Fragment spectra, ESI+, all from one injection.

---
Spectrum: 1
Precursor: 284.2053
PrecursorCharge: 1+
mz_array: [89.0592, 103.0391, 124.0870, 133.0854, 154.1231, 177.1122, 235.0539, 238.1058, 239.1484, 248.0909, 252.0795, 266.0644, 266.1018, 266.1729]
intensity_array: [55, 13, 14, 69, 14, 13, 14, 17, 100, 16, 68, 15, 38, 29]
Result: C12H30NO6+; most likely C12H26O6 as [M+NH4]+. No structure assigned. Estimated probability 0.77. Retention time: 1.6 min.
Fragment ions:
- 89.0592 C4H9O2+
- 103.0391 C4H7O3+
- 133.0854 C6H13O3+
- 239.1484 C10H23O6+ (loss of C2H7N)

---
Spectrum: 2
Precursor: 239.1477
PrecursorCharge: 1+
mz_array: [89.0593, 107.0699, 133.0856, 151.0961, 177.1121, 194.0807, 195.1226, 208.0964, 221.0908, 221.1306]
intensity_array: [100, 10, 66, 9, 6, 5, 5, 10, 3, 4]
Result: Likely pentaethylene glycol, OCCOCCOCCOCCOCCO (C10H22O6, [M+H]+). Likely class: Organooxygen compounds. Estimated probability 0.83. Retention time: 1.6 min.
Ranked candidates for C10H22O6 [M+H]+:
- 0.83 pentaethylene glycol, OCCOCCOCCOCCOCCO
- 0.17 not listed
Fragment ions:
- 89.0593 C4H9O2+ from *CCOCCO
- 107.0699 C4H11O3+ from *OCCOCCO
- 133.0856 C6H13O3+ from *CCOCCOCCO
- 151.0961 C6H15O4+ from *OCCOCCOCCO
- 177.1121 C8H17O4+ from *CCOCCOCCOCCO
- 195.1226 C8H19O5+ (loss of C2H4O)

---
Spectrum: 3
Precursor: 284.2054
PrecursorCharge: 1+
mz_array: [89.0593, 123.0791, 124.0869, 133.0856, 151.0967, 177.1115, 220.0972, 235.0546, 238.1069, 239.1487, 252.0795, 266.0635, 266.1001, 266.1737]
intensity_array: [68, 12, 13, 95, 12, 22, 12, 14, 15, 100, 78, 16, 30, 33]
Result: C12H30NO6+; most likely C12H26O6 as [M+NH4]+. No structure assigned. Estimated probability 0.78. Retention time: 1.6 min.
Fragment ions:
- 89.0593 C4H9O2+
- 123.0791 C8H11O+
- 133.0856 C6H13O3+
- 151.0967 C6H15O4+
- 239.1487 C10H23O6+ (loss of C2H7N)

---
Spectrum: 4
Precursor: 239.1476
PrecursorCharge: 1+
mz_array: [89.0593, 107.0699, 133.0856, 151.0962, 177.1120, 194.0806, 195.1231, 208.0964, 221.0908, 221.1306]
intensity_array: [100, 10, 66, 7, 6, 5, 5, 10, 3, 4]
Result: Likely pentaethylene glycol, OCCOCCOCCOCCOCCO (C10H22O6, [M+H]+). Likely class: Organooxygen compounds. Estimated probability 0.83. Retention time: 1.6 min.
Ranked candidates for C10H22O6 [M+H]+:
- 0.83 pentaethylene glycol, OCCOCCOCCOCCOCCO
- 0.17 not listed
Fragment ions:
- 89.0593 C4H9O2+ from *CCOCCO
- 107.0699 C4H11O3+ from *OCCOCCO
- 133.0856 C6H13O3+ from *CCOCCOCCO
- 151.0962 C6H15O4+ from *OCCOCCOCCO
- 177.1120 C8H17O4+ from *CCOCCOCCOCCO

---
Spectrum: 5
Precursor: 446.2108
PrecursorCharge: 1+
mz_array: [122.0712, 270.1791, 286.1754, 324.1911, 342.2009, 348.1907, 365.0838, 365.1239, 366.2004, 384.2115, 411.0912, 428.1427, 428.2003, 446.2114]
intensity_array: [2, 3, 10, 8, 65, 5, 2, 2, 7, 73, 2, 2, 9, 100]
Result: Precursor loses H2O to 428.2003. Formula candidates: C19H32N3O9+, score 0.87. Top candidate: [M+H]+ of C19H31N3O9. If C19H32N3O9+: assigned ions: 428.2003 C19H30N3O8+, 384.2115 C18H30N3O6+, 366.2004 C18H28N3O5+, 348.1907 C18H26N3O4+, 342.2009 C16H28N3O5+, 324.1911 C16H26N3O4+, 286.1754 C13H24N3O4+. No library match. Retention time: 1.6 min.

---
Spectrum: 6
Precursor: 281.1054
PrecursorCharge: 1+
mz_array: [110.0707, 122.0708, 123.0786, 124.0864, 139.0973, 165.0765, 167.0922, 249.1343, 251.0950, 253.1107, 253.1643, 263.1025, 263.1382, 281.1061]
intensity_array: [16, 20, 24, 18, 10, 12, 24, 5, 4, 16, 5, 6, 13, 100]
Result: Precursor loses CO to 253.1107, CH2O to 251.0950. By mass alone: 167.0922 C7H11N4O+, 139.0973 C6H11N4+, 124.0864 C6H10N3+, 122.0708 C6H8N3+, 110.0707 C5H8N3+. Often a marker: 110.0707 (histidine immonium); isomers are possible. Formula candidates: C12H17N4O2S+, score 0.29. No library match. Retention time: 1.8 min.

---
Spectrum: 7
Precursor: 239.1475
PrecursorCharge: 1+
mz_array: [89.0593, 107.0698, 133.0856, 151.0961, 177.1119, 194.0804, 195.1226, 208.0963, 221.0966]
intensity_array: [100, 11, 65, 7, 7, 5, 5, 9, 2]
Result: Likely pentaethylene glycol, OCCOCCOCCOCCOCCO (C10H22O6, [M+H]+). Likely class: Organooxygen compounds. Estimated probability 0.83. Retention time: 1.8 min.
Ranked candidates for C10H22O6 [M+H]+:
- 0.83 pentaethylene glycol, OCCOCCOCCOCCOCCO
- 0.17 not listed
Fragment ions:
- 89.0593 C4H9O2+ from *CCOCCO
- 107.0698 C4H11O3+ from *OCCOCCO
- 133.0856 C6H13O3+ from *CCOCCOCCO
- 151.0961 C6H15O4+ from *OCCOCCOCCO
- 177.1119 C8H17O4+ from *CCOCCOCCOCCO
- 195.1226 C8H19O5+ (loss of C2H4O)

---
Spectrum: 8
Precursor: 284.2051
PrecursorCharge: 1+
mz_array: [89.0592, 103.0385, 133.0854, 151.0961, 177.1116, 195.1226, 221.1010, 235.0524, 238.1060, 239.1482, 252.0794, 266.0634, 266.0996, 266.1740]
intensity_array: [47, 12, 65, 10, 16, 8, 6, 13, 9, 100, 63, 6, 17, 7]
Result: C12H30NO6+; most likely C12H26O6 as [M+NH4]+. No structure assigned. Estimated probability 0.79. Retention time: 1.8 min.
Fragment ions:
- 89.0592 C4H9O2+
- 103.0385 C4H7O3+
- 133.0854 C6H13O3+
- 151.0961 C6H15O4+
- 195.1226 C8H19O5+ (loss of C4H11NO)
- 239.1482 C10H23O6+ (loss of C2H7N)

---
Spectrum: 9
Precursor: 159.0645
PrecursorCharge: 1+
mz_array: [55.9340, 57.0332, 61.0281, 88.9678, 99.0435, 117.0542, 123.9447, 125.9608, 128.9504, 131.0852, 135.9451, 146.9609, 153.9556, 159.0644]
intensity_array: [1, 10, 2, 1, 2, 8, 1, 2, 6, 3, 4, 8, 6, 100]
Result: C7H11O4+; most likely C7H10O4 as [M+H]+. No structure assigned. Retention time: 1.9 min.

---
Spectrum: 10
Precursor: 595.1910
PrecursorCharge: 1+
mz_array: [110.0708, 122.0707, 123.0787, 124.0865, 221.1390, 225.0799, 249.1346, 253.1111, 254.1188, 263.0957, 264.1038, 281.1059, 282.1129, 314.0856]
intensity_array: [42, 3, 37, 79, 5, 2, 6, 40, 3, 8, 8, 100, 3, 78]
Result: By mass alone: 124.0865 C6H10N3+, 110.0708 C5H8N3+. Often a marker: 110.0708 (histidine immonium); isomers are possible. No formula scored well. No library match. Retention time: 1.9 min.

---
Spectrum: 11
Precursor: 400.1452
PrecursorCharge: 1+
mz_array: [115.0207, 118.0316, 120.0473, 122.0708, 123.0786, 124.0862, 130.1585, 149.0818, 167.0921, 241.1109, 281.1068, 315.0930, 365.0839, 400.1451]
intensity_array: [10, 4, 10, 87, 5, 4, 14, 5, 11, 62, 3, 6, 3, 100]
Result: By mass alone: 167.0921 C7H11N4O+, 149.0818 C7H9N4+, 130.1585 C8H20N+, 122.0708 C6H8N3+. No formula scored well. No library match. Retention time: 1.9 min.

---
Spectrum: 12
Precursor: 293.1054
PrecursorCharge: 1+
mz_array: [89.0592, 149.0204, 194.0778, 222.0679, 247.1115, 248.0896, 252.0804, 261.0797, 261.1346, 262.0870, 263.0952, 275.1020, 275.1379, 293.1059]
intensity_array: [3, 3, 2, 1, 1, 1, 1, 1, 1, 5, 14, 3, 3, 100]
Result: Precursor loses CH2O to 263.0952. By mass alone: 89.0592 C4H9O2+. Often a marker: 89.0592 (polyethylene glycol unit); isomers are possible. Formula candidates: C14H23Cl2O2+, score 0.21. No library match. Retention time: 1.9 min.

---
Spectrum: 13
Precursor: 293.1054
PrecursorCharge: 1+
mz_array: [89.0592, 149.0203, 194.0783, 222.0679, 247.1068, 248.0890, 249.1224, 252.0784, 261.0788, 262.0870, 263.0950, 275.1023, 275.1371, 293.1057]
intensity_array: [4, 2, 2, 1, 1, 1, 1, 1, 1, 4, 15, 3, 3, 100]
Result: Precursor loses CH2O to 263.0950. By mass alone: 89.0592 C4H9O2+. Often a marker: 89.0592 (polyethylene glycol unit); isomers are possible. Formula candidates: C13H17N4O2S+, score 0.11. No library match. Retention time: 1.9 min.

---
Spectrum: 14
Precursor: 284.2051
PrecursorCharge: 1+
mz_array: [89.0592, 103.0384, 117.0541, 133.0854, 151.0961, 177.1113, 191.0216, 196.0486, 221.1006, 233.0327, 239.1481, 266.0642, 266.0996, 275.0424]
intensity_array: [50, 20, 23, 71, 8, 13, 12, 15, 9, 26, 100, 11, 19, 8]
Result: Tentative composition C12H30NO6+. Estimated probability 0.58. Retention time: 2.0 min.
Fragment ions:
- 89.0592 C4H9O2+
- 103.0384 C4H7O3+
- 117.0541 C5H9O3+
- 133.0854 C6H13O3+
- 151.0961 C6H15O4+
- 239.1481 C10H23O6+ (loss of C2H7N)

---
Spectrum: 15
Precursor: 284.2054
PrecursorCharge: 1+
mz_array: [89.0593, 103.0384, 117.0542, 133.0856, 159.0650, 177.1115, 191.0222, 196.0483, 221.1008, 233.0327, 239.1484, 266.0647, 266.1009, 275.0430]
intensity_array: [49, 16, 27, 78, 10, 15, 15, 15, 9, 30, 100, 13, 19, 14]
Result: C12H30NO6+; most likely C12H26O6 as [M+NH4]+. No structure assigned. Likely class: Organooxygen compounds. A better scan would help confirm this. Estimated probability 0.86. Retention time: 2.1 min.
Ranked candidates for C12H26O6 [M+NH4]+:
- 0.49 3,6,9,12,15-Pentaoxaheptadecan-1-ol, CCOCCOCCOCCOCCOCCO
- 0.51 not listed
Fragment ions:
- 89.0593 C4H9O2+
- 103.0384 C4H7O3+
- 117.0542 C5H9O3+
- 133.0856 C6H13O3+
- 239.1484 C10H23O6+ (loss of C2H7N)

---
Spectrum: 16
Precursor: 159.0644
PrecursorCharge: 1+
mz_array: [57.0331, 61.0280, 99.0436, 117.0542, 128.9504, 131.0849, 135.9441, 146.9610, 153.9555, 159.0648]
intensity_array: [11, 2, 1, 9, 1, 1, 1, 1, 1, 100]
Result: Tentative composition C7H11O4+. Estimated probability 0.82. Retention time: 2.1 min.
Ranked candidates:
- 0.26 (3-acetyloxy-2-hydroxypropyl) acetate, CC(=O)OCC(O)COC(C)=O as [M+H-H2O]+
- 0.25 Glyceryl diacetate, CC(=O)OCC(CO)OC(C)=O as [M+H-H2O]+
- 0.05 2-acetyloxyprop-1-enyl acetate, CC(=O)OC=C(C)OC(C)=O as [M+H]+
- 0.03 [(E)-3-acetyloxyprop-2-enyl] acetate, CC(=O)OC=CCOC(C)=O as [M+H]+
- 0.41 not listed
Fragment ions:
- 57.0331 C3H5O+
- 61.0280 C2H5O2+ (loss of C5H6O2)
- 99.0436 C5H7O2+ (loss of C2H4O2)
- 117.0542 C5H9O3+ (loss of C2H2O)
- 159.0648 C7H11O4+ (precursor)

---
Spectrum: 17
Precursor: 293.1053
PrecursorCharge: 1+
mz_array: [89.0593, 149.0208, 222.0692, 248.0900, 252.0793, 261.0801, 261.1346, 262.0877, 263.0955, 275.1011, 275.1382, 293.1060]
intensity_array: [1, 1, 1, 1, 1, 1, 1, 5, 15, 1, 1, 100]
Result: Precursor loses CH2O to 263.0955. Formula candidates: C13H17N4O2S+, score 0.51; C14H23Cl2O2+, score 0.08. Top candidate: [M+H]+ of C13H16N4O2S. If C13H17N4O2S+: fragments: 263.0955 C12H15N4OS+, 261.0801 C12H13N4OS+, 252.0793 C11H14N3O2S+, 222.0692 C10H12N3OS+. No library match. Retention time: 2.2 min.

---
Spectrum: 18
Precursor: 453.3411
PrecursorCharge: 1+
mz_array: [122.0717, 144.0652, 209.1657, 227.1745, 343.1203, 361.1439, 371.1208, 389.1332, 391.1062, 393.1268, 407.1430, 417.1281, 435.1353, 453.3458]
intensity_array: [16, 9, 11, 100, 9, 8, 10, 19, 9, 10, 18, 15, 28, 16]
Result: Tentative composition C24H45N4O4+. A better scan would help confirm this. Estimated probability 0.90. Retention time: 2.2 min.
Fragment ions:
- 122.0717 C6H8N3+
- 144.0652 C6H10NO3+
- 227.1745 C12H23N2O2+
- 453.3458 C24H45N4O4+ (precursor)

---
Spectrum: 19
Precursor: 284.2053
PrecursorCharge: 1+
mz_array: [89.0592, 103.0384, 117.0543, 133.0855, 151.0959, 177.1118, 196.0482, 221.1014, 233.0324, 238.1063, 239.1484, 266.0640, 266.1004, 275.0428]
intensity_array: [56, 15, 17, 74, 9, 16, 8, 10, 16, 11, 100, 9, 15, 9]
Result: C12H30NO6+; most likely C12H26O6 as [M+NH4]+. No structure assigned. Estimated probability 0.87. Retention time: 2.2 min.
Fragment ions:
- 89.0592 C4H9O2+
- 103.0384 C4H7O3+
- 117.0543 C5H9O3+
- 133.0855 C6H13O3+
- 151.0959 C6H15O4+
- 239.1484 C10H23O6+ (loss of C2H7N)

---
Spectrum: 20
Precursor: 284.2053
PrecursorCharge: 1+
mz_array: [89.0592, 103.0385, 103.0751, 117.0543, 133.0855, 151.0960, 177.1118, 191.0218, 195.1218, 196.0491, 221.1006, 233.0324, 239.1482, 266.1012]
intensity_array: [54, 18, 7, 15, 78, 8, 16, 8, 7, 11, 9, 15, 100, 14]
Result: C12H30NO6+; most likely C12H26O6 as [M+NH4]+. No structure assigned. Estimated probability 0.72. Retention time: 2.3 min.
Fragment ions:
- 89.0592 C4H9O2+
- 103.0385 C4H7O3+
- 103.0751 C5H11O2+
- 117.0543 C5H9O3+
- 133.0855 C6H13O3+
- 151.0960 C6H15O4+
- 195.1218 C8H19O5+ (loss of C4H11NO)
- 239.1482 C10H23O6+ (loss of C2H7N)

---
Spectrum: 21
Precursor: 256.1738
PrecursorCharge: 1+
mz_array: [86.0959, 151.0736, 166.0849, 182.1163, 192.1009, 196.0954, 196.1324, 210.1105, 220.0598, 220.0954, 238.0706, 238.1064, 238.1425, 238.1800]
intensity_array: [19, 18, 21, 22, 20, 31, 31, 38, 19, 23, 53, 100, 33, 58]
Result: Tentative composition C10H26NO6+. Another ion of the same compound would help confirm this. Retention time: 2.4 min.

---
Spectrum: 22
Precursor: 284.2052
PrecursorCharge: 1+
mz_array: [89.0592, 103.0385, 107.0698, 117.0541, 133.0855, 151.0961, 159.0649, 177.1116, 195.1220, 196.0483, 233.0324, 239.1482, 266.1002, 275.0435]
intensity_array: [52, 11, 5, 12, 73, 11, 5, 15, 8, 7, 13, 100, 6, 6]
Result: [M+NH4]+ of C12H26O6; best candidate, uncertain: 3,6,9,12,15-Pentaoxaheptadecan-1-ol, CCOCCOCCOCCOCCOCCO. Likely class: Organooxygen compounds. Estimated probability 0.52. Retention time: 2.5 min.
Ranked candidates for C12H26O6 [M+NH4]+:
- 0.52 3,6,9,12,15-Pentaoxaheptadecan-1-ol, CCOCCOCCOCCOCCOCCO
- 0.48 not listed
Fragment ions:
- 89.0592 C4H9O2+
- 103.0385 C4H7O3+
- 107.0698 C4H11O3+
- 117.0541 C5H9O3+
- 133.0855 C6H13O3+
- 151.0961 C6H15O4+
- 195.1220 C8H19O5+ (loss of C4H11NO)
- 239.1482 C10H23O6+ (loss of C2H7N)

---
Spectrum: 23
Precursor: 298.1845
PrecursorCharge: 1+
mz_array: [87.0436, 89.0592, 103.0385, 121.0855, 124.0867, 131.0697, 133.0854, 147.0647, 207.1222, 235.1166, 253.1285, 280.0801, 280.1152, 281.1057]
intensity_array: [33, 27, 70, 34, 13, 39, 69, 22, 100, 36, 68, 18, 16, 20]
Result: C12H28NO7+; most likely C12H24O7 as [M+NH4]+. No structure assigned. Estimated probability 0.78. Retention time: 2.5 min.
Ranked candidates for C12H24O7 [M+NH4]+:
- 0.26 CCOC(=O)COCCOCCOCCOCCO
- 0.74 not listed
Fragment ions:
- 87.0436 C4H7O2+
- 89.0592 C4H9O2+
- 103.0385 C4H7O3+
- 121.0855 C5H13O3+
- 131.0697 C6H11O3+
- 133.0854 C6H13O3+
- 147.0647 C6H11O4+
- 207.1222 C9H19O5+ (loss of C3H9NO2)
- 235.1166 C10H19O6+ (loss of C2H9NO)

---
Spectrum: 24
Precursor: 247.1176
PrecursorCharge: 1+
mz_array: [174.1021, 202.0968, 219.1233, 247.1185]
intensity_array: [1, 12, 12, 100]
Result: C12H15N4O2+; most likely C12H14N4O2 as [M+H]+. No structure assigned. Estimated probability 0.76. Retention time: 2.6 min.
Fragment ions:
- 174.1021 C10H12N3+ (loss of C2H3NO2)
- 202.0968 C11H12N3O+ (loss of CH3NO)
- 219.1233 C11H15N4O+ (loss of CO)
- 247.1185 C12H15N4O2+ (precursor)

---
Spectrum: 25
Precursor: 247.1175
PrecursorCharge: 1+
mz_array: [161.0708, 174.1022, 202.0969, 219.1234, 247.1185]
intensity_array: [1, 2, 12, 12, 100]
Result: C12H15N4O2+; most likely C12H14N4O2 as [M+H]+. No structure assigned. Estimated probability 0.76. Retention time: 2.6 min.
Fragment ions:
- 161.0708 C9H9N2O+ (loss of C3H6N2O)
- 174.1022 C10H12N3+ (loss of C2H3NO2)
- 202.0969 C11H12N3O+ (loss of CH3NO)
- 219.1234 C11H15N4O+ (loss of CO)
- 247.1185 C12H15N4O2+ (precursor)

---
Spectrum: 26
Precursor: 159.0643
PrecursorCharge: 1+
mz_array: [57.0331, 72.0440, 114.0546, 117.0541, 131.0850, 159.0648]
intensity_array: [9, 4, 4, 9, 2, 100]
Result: The ion is C7H11O4+. Estimated probability 1.00. Retention time: 2.7 min.
Ranked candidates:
- 0.30 Glyceryl diacetate, CC(=O)OCC(CO)OC(C)=O as [M+H-H2O]+
- 0.06 (1-methoxy-3-oxobut-1-en-2-yl) acetate, COC=C(OC(C)=O)C(C)=O as [M+H]+
- 0.04 methyl 2-(3-hydroxyprop-2-enoxy)prop-2-enoate, C=C(OCC=CO)C(=O)OC as [M+H]+
- 0.60 not listed
Fragment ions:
- 57.0331 C3H5O+
- 117.0541 C5H9O3+ (loss of C2H2O)
- 159.0648 C7H11O4+ (precursor)

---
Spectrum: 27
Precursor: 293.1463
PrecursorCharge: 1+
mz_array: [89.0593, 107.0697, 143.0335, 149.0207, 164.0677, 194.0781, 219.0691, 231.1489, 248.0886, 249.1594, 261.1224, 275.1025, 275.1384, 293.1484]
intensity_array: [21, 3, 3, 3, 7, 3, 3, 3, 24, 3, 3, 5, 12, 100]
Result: Tentative composition C15H21N2O4+. Estimated probability 0.74. Retention time: 2.7 min.
Fragment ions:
- 107.0697 C4H11O3+
- 143.0335 C6H7O4+
- 231.1489 C14H19N2O+ (loss of CH2O3)
- 249.1594 C14H21N2O2+ (loss of CO2)
- 261.1224 C14H17N2O3+ (loss of CH4O)
- 275.1384 C15H19N2O3+ (loss of H2O)
- 293.1484 C15H21N2O4+ (precursor)

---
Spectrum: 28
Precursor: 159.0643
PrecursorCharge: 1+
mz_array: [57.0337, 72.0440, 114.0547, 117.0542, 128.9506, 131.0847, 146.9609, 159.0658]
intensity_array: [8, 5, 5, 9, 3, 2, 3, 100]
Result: The ion is C7H11O4+. Retention time: 2.8 min.

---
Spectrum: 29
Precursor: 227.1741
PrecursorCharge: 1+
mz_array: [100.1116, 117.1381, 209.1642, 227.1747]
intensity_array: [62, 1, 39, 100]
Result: [M+H]+ of C12H22N2O2; best candidate, uncertain: 1,8-diazacyclotetradecane-2,7-dione, O=C1CCCCC(=O)NCCCCCCN1. Estimated probability 0.65. Retention time: 2.8 min.
Ranked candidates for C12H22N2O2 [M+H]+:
- 0.65 1,8-diazacyclotetradecane-2,7-dione, O=C1CCCCC(=O)NCCCCCCN1
- 0.35 not listed
Fragment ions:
- 100.1116 C6H14N+
- 209.1642 C12H21N2O+ (loss of H2O)
- 227.1747 C12H23N2O2+ (precursor)

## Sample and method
Source given for the study: environmental samples
MS platform: LTQ Orbitrap Elite
Study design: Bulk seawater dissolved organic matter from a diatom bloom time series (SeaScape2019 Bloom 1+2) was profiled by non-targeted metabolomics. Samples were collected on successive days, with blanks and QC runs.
Preparation in this study: 1 L bulk water filtered (0.2 um), dissolved organic matter extracted by solid phase extraction on PPL (200 mg); LTQ Orbitrap Elite LC-MS.
This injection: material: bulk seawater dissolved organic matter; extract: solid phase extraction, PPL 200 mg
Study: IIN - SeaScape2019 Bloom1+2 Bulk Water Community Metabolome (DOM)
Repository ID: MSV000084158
